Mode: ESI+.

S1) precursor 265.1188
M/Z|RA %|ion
99.0445|100|C5H7O2+
81.0704|79|C6H9+
247.1318|77|
93.0704|76|C7H9+
205.1227|65|
107.0858|63|C8H11+
109.0652|55|C7H9O+
95.0496|50|C6H7O+
85.0654|50|C5H9O+
55.0550|49|C4H7+
207.1022|46|C12H15O3+ (loss of CH2N2O)
135.0805|46|C9H11O+
121.0650|44|C8H9O+
91.0546|43|C7H7+
95.0858|42|C7H11+
67.0549|41|C5H7+
187.1122|40|
145.1012|39|C11H13+
123.0807|34|C8H11O+
105.0704|34|C8H9+
133.1011|34|C10H13+
147.0805|32|C10H11O+
Assignment: Tentative composition C13H17N2O4+. This scan alone may not settle the call. Confidence 0.83. Observed at 12.1 min.
Chance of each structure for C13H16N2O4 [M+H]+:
- 0.17 Phenylacetylglutamine, NC(=O)CCC(NC(=O)Cc1ccccc1)C(=O)O
- 0.83 none of these

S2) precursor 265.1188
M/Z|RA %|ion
247.1328|100|
93.0703|91|C7H9+
121.1010|85|C9H13+
99.0445|80|C5H7O2+
81.0705|70|C6H9+
95.0862|66|C7H11+
95.0496|65|C6H7O+
119.0860|61|C9H11+
205.1232|55|
135.0810|48|C9H11O+
105.0703|48|C8H9+
206.1404|46|
107.0863|46|C8H11+
123.0805|44|C8H11O+
67.0550|43|C5H7+
109.0649|43|C7H9O+
55.0550|42|C4H7+
79.0550|42|C6H7+
131.0856|39|C10H11+
121.0650|39|C8H9O+
85.0654|38|C5H9O+
91.0544|37|C7H7+
Assignment: Tentative composition C13H17N2O4+. This scan alone may not settle the call. Confidence 0.85. Observed at 12.1 min.

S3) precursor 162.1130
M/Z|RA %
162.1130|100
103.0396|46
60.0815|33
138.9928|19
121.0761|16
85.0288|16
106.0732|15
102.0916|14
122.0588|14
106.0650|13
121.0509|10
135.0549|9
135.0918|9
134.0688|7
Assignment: Ion formula C7H16NO3+; adduct and structure open. Observed at 12.1 min.

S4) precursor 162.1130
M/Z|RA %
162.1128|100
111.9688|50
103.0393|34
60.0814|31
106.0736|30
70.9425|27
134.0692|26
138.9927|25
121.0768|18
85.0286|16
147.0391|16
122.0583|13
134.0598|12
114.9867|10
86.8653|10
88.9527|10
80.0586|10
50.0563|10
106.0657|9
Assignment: Ion formula C7H16NO3+; adduct and structure open. Observed at 12.1 min.

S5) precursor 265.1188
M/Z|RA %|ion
93.0704|100|C7H9+
247.1334|82|
99.0444|78|C5H7O2+
81.0703|77|C6H9+
205.1225|63|
119.0857|54|C9H11+
135.0809|51|C9H11O+
95.0858|51|C7H11+
95.0497|49|C6H7O+
67.0550|47|C5H7+
107.0859|43|C8H11+
85.0652|43|C5H9O+
121.1015|42|C9H13+
105.0702|39|C8H9+
123.0802|38|C8H11O+
145.1014|38|C11H13+
187.1117|36|
69.0343|36|C4H5O+
109.0651|35|C7H9O+
133.1016|34|C10H13+
229.1225|33|
149.0965|33|C10H13O+
Assignment: Tentative composition C13H17N2O4+. This scan alone may not settle the call. Confidence 0.85. Observed at 12.1 min.

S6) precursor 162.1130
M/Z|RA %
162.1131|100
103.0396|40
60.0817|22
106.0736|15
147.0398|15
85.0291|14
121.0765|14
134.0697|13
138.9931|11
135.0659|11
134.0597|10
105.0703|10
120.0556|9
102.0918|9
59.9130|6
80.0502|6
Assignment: Ion formula C7H16NO3+; adduct and structure open. Observed at 12.1 min.

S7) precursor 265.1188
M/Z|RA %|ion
99.0447|100|C5H7O2+
93.0704|80|C7H9+
247.1333|62|
81.0705|53|C6H9+
67.0550|50|C5H7+
95.0859|43|C7H11+
205.1226|43|
71.0497|40|C4H7O+
105.0703|40|C8H9+
95.0495|39|C6H7O+
187.1128|38|
173.0594|37|C11H9O2+ (loss of C2H8N2O2)
123.0807|36|C8H11O+
109.0651|34|C7H9O+
207.1014|33|C12H15O3+ (loss of CH2N2O)
91.0548|33|C7H7+
128.9538|31|
147.0805|30|C10H11O+
145.0650|30|C10H9O+
135.0806|30|C9H11O+
119.0857|28|C9H11+
121.1014|28|C9H13+
Assignment: Tentative composition C13H17N2O4+. This scan alone may not settle the call. Confidence 0.85. Observed at 12.1 min.

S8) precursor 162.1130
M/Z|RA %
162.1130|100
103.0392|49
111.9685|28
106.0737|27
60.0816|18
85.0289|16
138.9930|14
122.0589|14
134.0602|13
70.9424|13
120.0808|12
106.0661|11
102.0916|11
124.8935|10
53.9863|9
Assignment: Ion formula C7H16NO3+; adduct and structure open. Observed at 12.1 min.

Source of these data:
Source given for the study: chemicals
MS platform: Q Exactive Plus
Material: cyclobenzaprine
Setting: Metal surface
Time: 10080 min
Dose: 0.1 uM
Dataset: Swabbing Project Massive Documents data
